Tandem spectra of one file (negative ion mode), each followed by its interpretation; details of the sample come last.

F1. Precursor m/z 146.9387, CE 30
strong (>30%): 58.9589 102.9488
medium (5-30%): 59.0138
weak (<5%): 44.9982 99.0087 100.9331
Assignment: Reads as iron adduct ion (FeC2H3O4-). Estimated probability 0.97. Retention 134 s.

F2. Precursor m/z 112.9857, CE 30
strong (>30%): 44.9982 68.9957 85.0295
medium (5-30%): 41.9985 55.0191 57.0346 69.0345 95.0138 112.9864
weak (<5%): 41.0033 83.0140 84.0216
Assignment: The ion is C2F3O2-. Some main peaks are unassigned, so the spectrum may be mixed. The spectrum may be mixed. Retention 134 s.

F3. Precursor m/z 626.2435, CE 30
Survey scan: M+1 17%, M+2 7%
strong (>30%): 497.1999 [C20H29N6O9- (loss of C5H7NO3)] 626.2428 [C25H36N7O12- precursor]
medium (5-30%): 128.0353 [C5H6NO3-] 146.0462 [C5H8NO4-] 258.1100 297.1201 368.1581 [C15H22N5O6-] 387.1518 426.1627 582.2514 [C24H36N7O10- (loss of CO2)]
weak (<5%): 238.0850 [C11H8N7-] 343.1612 [C13H27O10-] 350.1457 479.1923 497.2951 596.2643
Assignment: C25H36N7O12-; most likely C25H37N7O12 as [M-H]-. No structure assigned. Estimated probability 0.74. Retention 135 s.

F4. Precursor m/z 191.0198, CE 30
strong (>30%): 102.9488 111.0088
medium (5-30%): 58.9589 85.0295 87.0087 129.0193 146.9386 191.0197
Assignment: Likely Citric acid, O=C(O)CC(O)(CC(=O)O)C(=O)O (C6H8O7, [M-H]-). Some main peaks are unassigned, so the spectrum may be mixed. The spectrum may be mixed. Retention 135 s.

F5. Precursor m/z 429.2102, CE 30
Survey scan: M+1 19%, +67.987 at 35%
strong (>30%): 201.0996 [C7H13N4O3-] 429.2108 [C17H29N6O7- precursor]
medium (5-30%): 116.0717 [C5H10NO2-] 127.0509 [C5H7N2O2-] 173.0937 [C7H13N2O3-] 184.0729 [C7H10N3O3-] 200.1406 [C9H18N3O2-] 220.0075 244.1307 [C10H18N3O4- (loss of C7H11N3O3)] 291.0074 309.0177
weak (<5%): 154.0634 [C8H10O3-•] 198.0872 240.8535 272.1364 [C10H18N5O4- (loss of C7H11NO3)] 314.1855 323.0421 328.1983 [C14H26N5O4- (loss of C3H3NO3)] 385.2197 [C16H29N6O5- (loss of CO2)] 412.1877
Assignment: C17H29N6O7-; most likely C17H30N6O7 as [M-H]-. No structure assigned. A better scan would help confirm this. Estimated probability 0.90. Retention 135 s.

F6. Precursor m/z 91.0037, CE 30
strong (>30%): 44.9982 [CHO2- (loss of CH2O2)]
weak (<5%): 43.0189 45.0232
Assignment: The ion is C2H3O4-. A better scan would help confirm this. Estimated probability 0.95. Retention 135 s.

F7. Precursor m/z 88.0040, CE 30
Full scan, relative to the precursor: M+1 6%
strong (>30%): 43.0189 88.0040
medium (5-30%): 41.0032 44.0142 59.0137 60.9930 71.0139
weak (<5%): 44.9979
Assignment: Neutral losses: HCN to 60.9930. By mass alone: 41.0032 C2HO-. Retention 136 s.

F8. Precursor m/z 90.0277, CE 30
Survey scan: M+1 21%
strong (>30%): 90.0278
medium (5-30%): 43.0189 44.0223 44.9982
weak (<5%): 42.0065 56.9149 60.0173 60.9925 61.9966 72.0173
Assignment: The ion is C3H5O3-. What was isolated is the M+1 isotope of that ion. Estimated probability 0.98. Retention 136 s.

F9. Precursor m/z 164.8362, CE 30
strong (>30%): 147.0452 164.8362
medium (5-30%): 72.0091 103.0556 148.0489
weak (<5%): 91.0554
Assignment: No confident match or formula. The spectrum may be mixed. Retention 136 s.

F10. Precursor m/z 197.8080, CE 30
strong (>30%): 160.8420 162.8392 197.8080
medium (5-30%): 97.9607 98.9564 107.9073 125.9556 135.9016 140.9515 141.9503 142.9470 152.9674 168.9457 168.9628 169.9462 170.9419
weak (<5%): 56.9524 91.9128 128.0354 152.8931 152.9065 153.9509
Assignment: Likely inorganic or metal-containing ion. Estimated probability 0.80. Retention 136 s.

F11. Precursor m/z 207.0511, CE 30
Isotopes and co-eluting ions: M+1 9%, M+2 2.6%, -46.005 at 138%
strong (>30%): 59.0137 [C2H3O2- (loss of C5H8O5)] 73.0295 [C3H5O2- (loss of C4H6O5)] 101.9409 161.0456 [C6H9O5- (loss of CH2O2)]
medium (5-30%): 80.9654 117.9362 118.9925 125.8732 127.8701 133.0511 [C5H9O4- (loss of C2H2O3)] 145.9304 162.9832
weak (<5%): 112.9807 162.8389 162.9254 163.8465 172.8392
Assignment: The ion is C7H11O7-. A better scan would help confirm this. Estimated probability 0.96. Retention 136 s.

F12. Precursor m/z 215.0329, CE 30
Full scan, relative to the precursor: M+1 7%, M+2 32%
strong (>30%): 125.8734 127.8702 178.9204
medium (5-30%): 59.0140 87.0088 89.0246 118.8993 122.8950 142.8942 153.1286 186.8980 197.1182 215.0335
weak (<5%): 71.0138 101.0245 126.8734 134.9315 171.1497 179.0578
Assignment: Likely inorganic or metal-containing ion. Estimated probability 0.80. Retention 137 s.

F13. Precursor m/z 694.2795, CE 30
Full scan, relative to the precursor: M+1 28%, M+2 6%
strong (>30%): 288.1201 [C11H18N3O6-]
medium (5-30%): 119.0350 [C4H7O4-] 127.0515 [C5H7N2O2-] 142.0510 [C6H8NO3-] 270.1105 [C11H16N3O5-]
weak (<5%): 101.0245 [C4H5O3-] 145.0621 159.0774
Assignment: C27H44N5O16-; most likely C27H45N5O16 as [M-H]-. No structure assigned. Estimated probability 0.99. Retention 137 s.
Structure candidates for C27H45N5O16 [M-H]-, most likely first: (NAG)(NAM)-Aq, CC(=O)NC1C(OC2C(CO)OC(O)C(NC(C)=O)C2OC(C)C(=O)NC(C)C(=O)NC(CCC(=O)O)C(N)=O)OC(CO)C(O)C1O 0.19; glucosaminylmuramyl dipeptide, CC(=O)NC(C=O)C(OC(C)C(=O)NC(C)C(=O)NC(CCC(=O)O)C(N)=O)C(OC1OC(CO)C(O)C(O)C1NC(C)=O)C(O)CO 0.08; none of these 0.73

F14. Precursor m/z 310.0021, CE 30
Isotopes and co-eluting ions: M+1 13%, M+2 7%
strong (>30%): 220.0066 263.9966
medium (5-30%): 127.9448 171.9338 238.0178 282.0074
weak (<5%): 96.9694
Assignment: Neutral losses: CO to 282.0074, CH2O2 to 263.9966. Retention 137 s.

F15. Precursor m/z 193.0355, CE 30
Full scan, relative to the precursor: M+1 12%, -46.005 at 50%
strong (>30%): 44.9981 [CHO2- (loss of C5H8O5)]
medium (5-30%): 71.9846 102.9336 148.9007 164.8965
Assignment: Best ion formula, uncertain: C6H9O7-. Estimated probability 0.77. Retention 137 s.

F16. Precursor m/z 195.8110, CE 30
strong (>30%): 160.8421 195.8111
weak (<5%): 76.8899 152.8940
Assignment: Likely inorganic or metal-containing ion. A better scan would help confirm this. Estimated probability 0.77. Retention 137 s.

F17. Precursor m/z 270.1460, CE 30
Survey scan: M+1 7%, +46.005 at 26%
strong (>30%): 116.0718 [C5H10NO2- (loss of C7H10N2O2)] 169.1347 [C9H17N2O- (loss of C3H3NO3)] 270.1459 [C12H20N3O4- precursor]
medium (5-30%): 115.0875 [C5H11N2O- (loss of C7H9NO3)] 127.0877 [C6H11N2O- (loss of C6H9NO3)] 153.0668 [C7H9N2O2- (loss of C5H11NO2)] 154.0151 [C6H4NO4- (loss of C6H16N2)] 213.1247 [C10H17N2O3- (loss of C2H3NO)] 226.1559 [C11H20N3O2- (loss of CO2)]
weak (<5%): 56.0026 110.0254 [C5H4NO2- (loss of C7H16N2O2)] 123.1038 148.8066 155.0828 [C7H11N2O2- (loss of C5H9NO2)] 264.8259
Assignment: [M-H]- of C12H21N3O4; a weak lead is Gly-Pro-Val, CC(C)C(NC(=O)C1CCCN1C(=O)CN)C(=O)O or something close to it. Class: Polypeptides. Estimated probability 0.52. Retention 137 s.
Structure candidates for C12H21N3O4 [M-H]-, most likely first: Gly-Pro-Val, CC(C)C(NC(=O)C1CCCN1C(=O)CN)C(=O)O 0.52; none of these 0.48

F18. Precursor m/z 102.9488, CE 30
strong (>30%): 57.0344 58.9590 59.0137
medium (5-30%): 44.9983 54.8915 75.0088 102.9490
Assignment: Neutral losses: CO2 to 58.9590. Retention 138 s.

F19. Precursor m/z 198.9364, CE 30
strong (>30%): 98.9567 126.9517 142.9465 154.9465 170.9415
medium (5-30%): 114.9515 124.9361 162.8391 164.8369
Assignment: Likely inorganic or metal-containing ion. Estimated probability 0.80. Retention 138 s.

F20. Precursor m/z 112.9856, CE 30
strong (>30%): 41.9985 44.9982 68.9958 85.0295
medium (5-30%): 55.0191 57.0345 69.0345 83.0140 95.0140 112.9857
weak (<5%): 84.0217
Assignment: The ion is C2F3O2-. Some main peaks are unassigned, so the spectrum may be mixed. The spectrum may be mixed. Retention 139 s.

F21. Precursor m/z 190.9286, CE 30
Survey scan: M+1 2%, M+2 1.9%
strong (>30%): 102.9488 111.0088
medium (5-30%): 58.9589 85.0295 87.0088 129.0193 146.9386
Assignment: Likely inorganic or metal-containing ion. Estimated probability 0.80. Retention 139 s.

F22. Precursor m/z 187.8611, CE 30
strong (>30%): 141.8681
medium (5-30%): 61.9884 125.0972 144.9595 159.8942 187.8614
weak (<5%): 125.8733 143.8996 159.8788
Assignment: Likely inorganic or metal-containing ion. Estimated probability 0.80. The spectrum may be mixed. Retention 139 s.

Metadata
Sample origin: Lacticaseibacillus casei
Acquired on: Thermo Orbitrap Exploris 120
Preparation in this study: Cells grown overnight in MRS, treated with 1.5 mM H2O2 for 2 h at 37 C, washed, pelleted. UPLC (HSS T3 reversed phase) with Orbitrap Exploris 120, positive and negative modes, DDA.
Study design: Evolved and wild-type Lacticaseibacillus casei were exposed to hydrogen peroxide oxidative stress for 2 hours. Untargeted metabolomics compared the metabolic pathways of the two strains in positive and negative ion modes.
Time: 2 hours
Medium: MRS
Method: negative ion mode, reversed phase
Treatment: hydrogen peroxide oxidative stress
Material: bacterial cells
Genotype: wild type
Dose: 1.5 mM
Project: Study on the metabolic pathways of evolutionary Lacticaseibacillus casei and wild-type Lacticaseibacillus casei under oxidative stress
